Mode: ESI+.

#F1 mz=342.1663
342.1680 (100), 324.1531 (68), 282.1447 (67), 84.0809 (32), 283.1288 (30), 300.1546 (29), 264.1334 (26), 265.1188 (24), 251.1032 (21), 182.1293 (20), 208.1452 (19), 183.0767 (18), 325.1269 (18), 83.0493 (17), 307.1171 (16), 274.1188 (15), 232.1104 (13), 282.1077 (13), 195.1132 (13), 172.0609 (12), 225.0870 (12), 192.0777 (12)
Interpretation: By mass alone: 172.0609 C7H10NO4+, 84.0809 C5H10N+, 83.0493 C5H7O+. RT = 4.0 min

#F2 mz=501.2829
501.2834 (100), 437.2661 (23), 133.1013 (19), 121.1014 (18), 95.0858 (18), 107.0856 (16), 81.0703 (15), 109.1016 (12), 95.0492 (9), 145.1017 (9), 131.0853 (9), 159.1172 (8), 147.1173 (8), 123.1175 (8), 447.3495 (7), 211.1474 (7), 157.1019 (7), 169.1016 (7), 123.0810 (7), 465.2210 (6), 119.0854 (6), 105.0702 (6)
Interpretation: By mass alone: 169.1016 C13H13+, 159.1172 C12H15+, 147.1173 C11H15+, 133.1013 C10H13+, 131.0853 C10H11+, 123.1175 C9H15+, 123.0810 C8H11O+, 121.1014 C9H13+, 119.0854 C9H11+, 109.1016 C8H13+, 107.0856 C8H11+, 105.0702 C8H9+, 95.0858 C7H11+, 95.0492 C6H7O+, 81.0703 C6H9+. RT = 10.5 min

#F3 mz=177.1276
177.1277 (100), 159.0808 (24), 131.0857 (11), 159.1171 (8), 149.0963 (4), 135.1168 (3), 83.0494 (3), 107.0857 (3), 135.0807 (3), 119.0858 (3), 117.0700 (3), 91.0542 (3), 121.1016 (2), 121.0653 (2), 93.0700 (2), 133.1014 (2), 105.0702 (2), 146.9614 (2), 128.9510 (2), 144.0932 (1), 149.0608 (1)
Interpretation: By mass alone: 159.1171 C12H15+, 149.0963 C10H13O+, 135.1168 C10H15+, 135.0807 C9H11O+, 133.1014 C10H13+, 131.0857 C10H11+, 121.1016 C9H13+, 121.0653 C8H9O+, 119.0858 C9H11+, 117.0700 C9H9+, 107.0857 C8H11+, 105.0702 C8H9+, 93.0700 C7H9+, 91.0542 C7H7+, 83.0494 C5H7O+. RT = 7.8 min

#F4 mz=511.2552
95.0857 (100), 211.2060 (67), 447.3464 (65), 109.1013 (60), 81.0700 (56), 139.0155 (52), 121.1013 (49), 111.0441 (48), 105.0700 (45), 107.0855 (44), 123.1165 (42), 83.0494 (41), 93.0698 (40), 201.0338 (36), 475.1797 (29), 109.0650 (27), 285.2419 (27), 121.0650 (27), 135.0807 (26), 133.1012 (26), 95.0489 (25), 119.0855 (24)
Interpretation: By mass alone: 135.0807 C9H11O+, 133.1012 C10H13+, 123.1165 C9H15+, 121.1013 C9H13+, 121.0650 C8H9O+, 119.0855 C9H11+, 111.0441 C6H7O2+, 109.1013 C8H13+, 109.0650 C7H9O+, 107.0855 C8H11+, 105.0700 C8H9+, 95.0857 C7H11+, 95.0489 C6H7O+, 93.0698 C7H9+, 83.0494 C5H7O+, 81.0700 C6H9+. RT = 9.7 min

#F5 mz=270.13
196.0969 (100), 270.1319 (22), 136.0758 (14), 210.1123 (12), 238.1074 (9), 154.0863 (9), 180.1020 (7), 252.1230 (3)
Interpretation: Unknown. RT = 5.2 min

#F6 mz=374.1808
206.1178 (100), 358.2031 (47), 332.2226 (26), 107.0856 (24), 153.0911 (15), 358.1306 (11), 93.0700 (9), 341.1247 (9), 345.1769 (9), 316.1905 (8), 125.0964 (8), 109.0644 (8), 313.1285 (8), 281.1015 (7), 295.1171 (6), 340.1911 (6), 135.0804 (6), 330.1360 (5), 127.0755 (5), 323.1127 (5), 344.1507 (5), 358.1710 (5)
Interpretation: By mass alone: 135.0804 C9H11O+, 125.0964 C8H13O+, 107.0856 C8H11+, 93.0700 C7H9+. RT = 5.0 min

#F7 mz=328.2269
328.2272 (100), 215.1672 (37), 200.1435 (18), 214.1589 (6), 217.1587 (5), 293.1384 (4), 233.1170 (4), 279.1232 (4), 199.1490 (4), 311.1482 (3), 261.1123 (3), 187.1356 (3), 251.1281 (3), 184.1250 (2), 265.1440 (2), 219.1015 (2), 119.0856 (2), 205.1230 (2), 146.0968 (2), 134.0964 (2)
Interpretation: By mass alone: 119.0856 C9H11+. RT = 7.3 min

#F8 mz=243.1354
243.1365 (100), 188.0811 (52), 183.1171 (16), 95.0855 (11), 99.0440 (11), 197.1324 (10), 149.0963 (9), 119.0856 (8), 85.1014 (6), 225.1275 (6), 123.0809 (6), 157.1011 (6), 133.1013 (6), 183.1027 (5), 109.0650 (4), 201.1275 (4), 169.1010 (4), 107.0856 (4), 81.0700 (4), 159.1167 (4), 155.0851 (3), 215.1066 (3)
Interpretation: By mass alone: 169.1010 C13H13+, 159.1167 C12H15+, 149.0963 C10H13O+, 133.1013 C10H13+, 123.0809 C8H11O+, 119.0856 C9H11+, 109.0650 C7H9O+, 107.0856 C8H11+, 99.0440 C5H7O2+, 95.0855 C7H11+, 85.1014 C6H13+, 81.0700 C6H9+. RT = 9.5 min

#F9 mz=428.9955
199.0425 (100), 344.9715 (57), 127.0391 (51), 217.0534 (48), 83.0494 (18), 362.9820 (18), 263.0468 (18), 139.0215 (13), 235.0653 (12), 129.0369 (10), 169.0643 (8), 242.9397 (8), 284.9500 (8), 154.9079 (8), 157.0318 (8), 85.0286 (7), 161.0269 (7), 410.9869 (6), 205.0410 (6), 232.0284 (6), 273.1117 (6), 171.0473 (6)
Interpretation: By mass alone: 127.0391 C6H7O3+, 85.0286 C4H5O2+, 83.0494 C5H7O+. RT = 5.6 min

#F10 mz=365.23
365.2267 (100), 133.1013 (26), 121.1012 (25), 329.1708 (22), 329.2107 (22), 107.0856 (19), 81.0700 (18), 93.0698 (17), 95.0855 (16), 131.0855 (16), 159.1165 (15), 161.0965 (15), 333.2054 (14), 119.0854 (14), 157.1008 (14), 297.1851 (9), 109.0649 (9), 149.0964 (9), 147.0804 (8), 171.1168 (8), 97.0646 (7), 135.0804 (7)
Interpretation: By mass alone: 171.1168 C13H15+, 159.1165 C12H15+, 149.0964 C10H13O+, 135.0804 C9H11O+, 133.1013 C10H13+, 131.0855 C10H11+, 121.1012 C9H13+, 119.0854 C9H11+, 109.0649 C7H9O+, 107.0856 C8H11+, 97.0646 C6H9O+, 95.0855 C7H11+, 93.0698 C7H9+, 81.0700 C6H9+. RT = 10.5 min

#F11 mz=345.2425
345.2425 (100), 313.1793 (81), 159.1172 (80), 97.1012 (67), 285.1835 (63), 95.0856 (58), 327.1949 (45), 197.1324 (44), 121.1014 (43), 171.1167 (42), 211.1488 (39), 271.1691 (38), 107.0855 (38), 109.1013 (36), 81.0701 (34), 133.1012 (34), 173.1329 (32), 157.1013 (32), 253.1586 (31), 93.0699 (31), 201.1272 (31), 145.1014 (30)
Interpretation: By mass alone: 173.1329 C13H17+, 171.1167 C13H15+, 159.1172 C12H15+, 133.1012 C10H13+, 121.1014 C9H13+, 109.1013 C8H13+, 107.0855 C8H11+, 97.1012 C7H13+, 95.0856 C7H11+, 93.0699 C7H9+, 81.0701 C6H9+. RT = 10.5 min

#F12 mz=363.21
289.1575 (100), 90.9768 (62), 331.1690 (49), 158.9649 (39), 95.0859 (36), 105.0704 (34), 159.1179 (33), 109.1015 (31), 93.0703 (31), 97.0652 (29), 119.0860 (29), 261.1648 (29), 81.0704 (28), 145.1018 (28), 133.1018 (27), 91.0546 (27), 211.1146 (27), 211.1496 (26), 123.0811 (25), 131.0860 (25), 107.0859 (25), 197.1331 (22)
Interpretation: By mass alone: 133.1018 C10H13+, 131.0860 C10H11+, 123.0811 C8H11O+, 119.0860 C9H11+, 109.1015 C8H13+, 107.0859 C8H11+, 105.0704 C8H9+, 97.0652 C6H9O+, 95.0859 C7H11+, 93.0703 C7H9+, 91.0546 C7H7+, 81.0704 C6H9+. RT = 10.6 min

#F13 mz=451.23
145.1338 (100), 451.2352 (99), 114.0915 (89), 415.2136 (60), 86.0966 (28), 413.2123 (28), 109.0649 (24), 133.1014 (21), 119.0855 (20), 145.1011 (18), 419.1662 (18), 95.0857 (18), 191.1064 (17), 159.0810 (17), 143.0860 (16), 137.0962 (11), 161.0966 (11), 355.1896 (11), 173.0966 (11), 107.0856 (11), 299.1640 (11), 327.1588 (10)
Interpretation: By mass alone: 145.1338 C7H17N2O+, 143.0860 C11H11+, 137.0962 C9H13O+, 133.1014 C10H13+, 119.0855 C9H11+, 114.0915 C6H12NO+, 109.0649 C7H9O+, 107.0856 C8H11+, 95.0857 C7H11+, 86.0966 C5H12N+. RT = 9.2 min

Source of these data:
Source given for the study: environmental samples
Mass spectrometer: Q Exactive
Run details: latitude and longitude as deposited: 34.85 N, 121.47 W; material: seawater dissolved organic matter; method: C18 reverse phase, positive ESI, Q Exactive; extract: PPL solid-phase extraction, methanol elution
Dataset: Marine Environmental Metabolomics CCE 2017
